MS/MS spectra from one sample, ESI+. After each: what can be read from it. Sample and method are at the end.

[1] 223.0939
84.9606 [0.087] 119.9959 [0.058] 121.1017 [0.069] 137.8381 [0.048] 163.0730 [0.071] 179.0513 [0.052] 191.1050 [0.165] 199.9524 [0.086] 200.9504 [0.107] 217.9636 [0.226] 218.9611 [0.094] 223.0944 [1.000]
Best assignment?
Best ion formula, uncertain: C10H16NaO4+. A better scan would help confirm this.

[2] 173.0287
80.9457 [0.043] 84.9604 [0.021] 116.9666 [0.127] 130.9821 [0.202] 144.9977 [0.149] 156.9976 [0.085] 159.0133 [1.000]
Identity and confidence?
Probably not a sample metabolite as such: magnesium adduct ion, MgC4H6N4ONa+. A better scan would help confirm this.

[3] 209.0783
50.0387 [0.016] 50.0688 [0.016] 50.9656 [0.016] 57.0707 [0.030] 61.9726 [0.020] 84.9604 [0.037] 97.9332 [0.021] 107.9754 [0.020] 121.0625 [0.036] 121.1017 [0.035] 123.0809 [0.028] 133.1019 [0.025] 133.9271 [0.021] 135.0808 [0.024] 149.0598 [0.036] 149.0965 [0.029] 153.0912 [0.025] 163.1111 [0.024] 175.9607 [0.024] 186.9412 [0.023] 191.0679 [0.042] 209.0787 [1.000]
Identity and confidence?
Best ion formula, uncertain: C9H14NaO4+.

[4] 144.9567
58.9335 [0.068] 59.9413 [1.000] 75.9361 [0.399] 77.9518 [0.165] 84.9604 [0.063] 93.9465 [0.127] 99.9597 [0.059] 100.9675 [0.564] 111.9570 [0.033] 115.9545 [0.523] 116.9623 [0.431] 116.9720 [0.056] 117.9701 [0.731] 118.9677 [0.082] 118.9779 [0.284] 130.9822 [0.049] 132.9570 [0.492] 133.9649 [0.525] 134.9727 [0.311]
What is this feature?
Reads as inorganic or metal-containing ion.

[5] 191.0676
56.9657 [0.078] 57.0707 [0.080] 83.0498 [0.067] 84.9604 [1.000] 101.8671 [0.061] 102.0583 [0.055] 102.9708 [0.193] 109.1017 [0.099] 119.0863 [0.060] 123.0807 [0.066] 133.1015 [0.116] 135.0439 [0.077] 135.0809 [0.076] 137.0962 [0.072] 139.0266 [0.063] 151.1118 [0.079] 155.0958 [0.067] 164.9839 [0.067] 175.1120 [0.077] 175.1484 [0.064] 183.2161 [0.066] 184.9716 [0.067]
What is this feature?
The ion is C9H12NaO3+. This ion alone may not settle the call. Much of the strong signal is not assigned to this ion.

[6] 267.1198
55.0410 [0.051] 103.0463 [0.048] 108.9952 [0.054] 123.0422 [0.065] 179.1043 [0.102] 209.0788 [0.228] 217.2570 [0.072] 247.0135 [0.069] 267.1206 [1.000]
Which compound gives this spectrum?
Best ion formula, uncertain: C12H20NaO5+.
Peaks:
- 267.1206: C12H20NaO5+ (precursor)
- 209.0788: C9H14NaO4+ (loss of C3H6O)
- 179.1043: C9H16NaO2+ (loss of C3H4O3)
- 123.0422: C5H8NaO2+ (loss of C7H12O3)

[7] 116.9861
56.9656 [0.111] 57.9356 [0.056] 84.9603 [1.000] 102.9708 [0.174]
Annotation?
Reads as inorganic or metal-containing ion.

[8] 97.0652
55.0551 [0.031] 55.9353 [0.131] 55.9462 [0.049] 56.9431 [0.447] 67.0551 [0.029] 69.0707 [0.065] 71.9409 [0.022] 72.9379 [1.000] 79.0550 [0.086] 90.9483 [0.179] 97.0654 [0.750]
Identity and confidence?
Best ion formula, uncertain: C6H9O+. This spectrum alone may not be enough to confirm it. Much of the strong signal is not assigned to this ion.

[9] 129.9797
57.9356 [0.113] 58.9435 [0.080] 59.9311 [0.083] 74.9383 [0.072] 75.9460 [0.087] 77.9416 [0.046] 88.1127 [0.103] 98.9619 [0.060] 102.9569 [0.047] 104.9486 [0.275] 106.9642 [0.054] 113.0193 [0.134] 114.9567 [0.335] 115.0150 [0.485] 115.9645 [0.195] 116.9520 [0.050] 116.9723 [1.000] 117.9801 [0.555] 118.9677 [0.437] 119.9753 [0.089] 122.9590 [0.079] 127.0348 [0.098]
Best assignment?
Reads as inorganic or metal-containing ion.

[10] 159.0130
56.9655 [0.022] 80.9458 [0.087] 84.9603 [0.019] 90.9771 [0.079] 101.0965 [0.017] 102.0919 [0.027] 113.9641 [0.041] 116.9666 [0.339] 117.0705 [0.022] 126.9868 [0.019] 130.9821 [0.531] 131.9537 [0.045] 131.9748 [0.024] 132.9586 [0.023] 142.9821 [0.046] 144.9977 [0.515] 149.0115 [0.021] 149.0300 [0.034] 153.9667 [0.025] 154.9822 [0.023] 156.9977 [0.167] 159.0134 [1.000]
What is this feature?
Reads as inorganic or metal-containing ion.

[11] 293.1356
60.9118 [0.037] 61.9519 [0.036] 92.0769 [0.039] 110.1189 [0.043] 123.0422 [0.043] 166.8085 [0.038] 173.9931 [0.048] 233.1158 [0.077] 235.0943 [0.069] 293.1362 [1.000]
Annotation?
Best ion formula, uncertain: C14H22NaO5+.

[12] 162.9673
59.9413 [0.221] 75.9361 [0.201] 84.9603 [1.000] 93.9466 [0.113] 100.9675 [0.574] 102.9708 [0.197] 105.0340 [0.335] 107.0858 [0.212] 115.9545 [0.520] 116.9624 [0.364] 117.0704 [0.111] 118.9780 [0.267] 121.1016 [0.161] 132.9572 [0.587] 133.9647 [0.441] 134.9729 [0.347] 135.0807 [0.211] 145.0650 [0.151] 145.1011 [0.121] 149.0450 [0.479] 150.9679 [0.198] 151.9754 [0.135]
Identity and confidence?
Reads as inorganic or metal-containing ion.

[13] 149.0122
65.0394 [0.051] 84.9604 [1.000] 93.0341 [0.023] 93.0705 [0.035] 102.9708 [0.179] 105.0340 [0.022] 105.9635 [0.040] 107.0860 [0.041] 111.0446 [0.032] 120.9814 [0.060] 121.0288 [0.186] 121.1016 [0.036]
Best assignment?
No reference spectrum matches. No confident formula. Neutral losses: C2H6O to 102.9708.

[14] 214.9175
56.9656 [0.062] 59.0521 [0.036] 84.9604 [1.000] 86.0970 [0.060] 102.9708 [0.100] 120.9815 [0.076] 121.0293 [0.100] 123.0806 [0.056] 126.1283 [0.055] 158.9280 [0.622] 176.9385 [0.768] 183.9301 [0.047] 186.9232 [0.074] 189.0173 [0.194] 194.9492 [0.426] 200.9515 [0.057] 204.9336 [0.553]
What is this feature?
Reads as inorganic or metal-containing ion.

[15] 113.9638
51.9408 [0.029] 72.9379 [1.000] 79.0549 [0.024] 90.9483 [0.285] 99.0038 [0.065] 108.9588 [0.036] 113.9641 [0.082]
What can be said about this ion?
Probably not a sample metabolite as such: iron adduct ion, FeC2H4NO+.

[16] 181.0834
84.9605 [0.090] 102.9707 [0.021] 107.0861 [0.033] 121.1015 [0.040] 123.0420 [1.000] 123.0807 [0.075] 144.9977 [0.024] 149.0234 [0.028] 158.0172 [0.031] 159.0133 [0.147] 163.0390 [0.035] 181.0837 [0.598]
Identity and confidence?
Best ion formula, uncertain: C8H14NaO3+.
Peaks:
- 181.0837: C8H14NaO3+ (precursor)
- 123.0807: C8H11O+ (loss of H3NaO2)
- 123.0420: C5H8NaO2+ (loss of C3H6O)
Possible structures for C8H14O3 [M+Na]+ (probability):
- 0.27 1-hydroxypropyl 2-methylbut-2-enoate, CC=C(C)C(=O)OC(O)CC
- 0.09 4-hydroxy-4-methylheptane-2,6-dione, CC(=O)CC(C)(O)CC(C)=O
- 0.07 1-hydroxypropyl 3-methylbut-2-enoate, CCC(O)OC(=O)C=C(C)C
- 0.06 6-hydroxy-6-methylheptane-2,4-dione, CC(=O)CC(=O)CC(C)(C)O
- 0.51 other

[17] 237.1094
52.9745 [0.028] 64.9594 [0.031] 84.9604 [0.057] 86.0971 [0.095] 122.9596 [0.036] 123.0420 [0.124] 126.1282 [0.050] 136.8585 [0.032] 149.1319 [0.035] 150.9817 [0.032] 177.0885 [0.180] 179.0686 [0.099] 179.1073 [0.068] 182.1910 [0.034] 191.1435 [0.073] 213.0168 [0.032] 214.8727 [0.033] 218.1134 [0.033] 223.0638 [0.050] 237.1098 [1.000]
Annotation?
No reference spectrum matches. No confident formula. Neutral losses: C2H4O2 to 177.0885.

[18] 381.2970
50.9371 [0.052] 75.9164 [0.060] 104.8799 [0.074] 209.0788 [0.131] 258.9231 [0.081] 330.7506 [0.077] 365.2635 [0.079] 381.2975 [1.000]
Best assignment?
Best ion formula, uncertain: C21H42NaO4+.

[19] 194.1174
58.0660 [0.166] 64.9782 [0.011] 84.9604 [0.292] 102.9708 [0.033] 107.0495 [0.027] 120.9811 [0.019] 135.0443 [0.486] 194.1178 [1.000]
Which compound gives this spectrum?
[M]+ of C11H16NO2; best candidate, uncertain: (4-carboxyphenyl)methyl-trimethylazanium, C[N+](C)(C)Cc1ccc(C(=O)O)cc1.
Peaks:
- 194.1178: C11H16NO2+ (precursor)
- 135.0443: C8H7O2+ (loss of C3H9N)
- 107.0495: C7H7O+ (loss of C4H9NO)
- 58.0660: C3H8N+ (loss of C8H8O2)
Possible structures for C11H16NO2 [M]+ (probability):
- 0.53 (4-carboxyphenyl)methyl-trimethylazanium, C[N+](C)(C)Cc1ccc(C(=O)O)cc1
- 0.05 (3-carboxyphenyl)methyl-trimethylazanium, C[N+](C)(C)Cc1cccc(C(=O)O)c1
- 0.42 other

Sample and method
Instrument: Q Exactive
Preparation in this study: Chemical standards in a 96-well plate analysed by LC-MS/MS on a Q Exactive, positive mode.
Material: chemical standard
Method: positive mode, Q Exactive
Run type: standard
Title: MSMS-Chooser - GNPS00004
Tags: GNPS, MSMS-Chooser, Chemical Standards
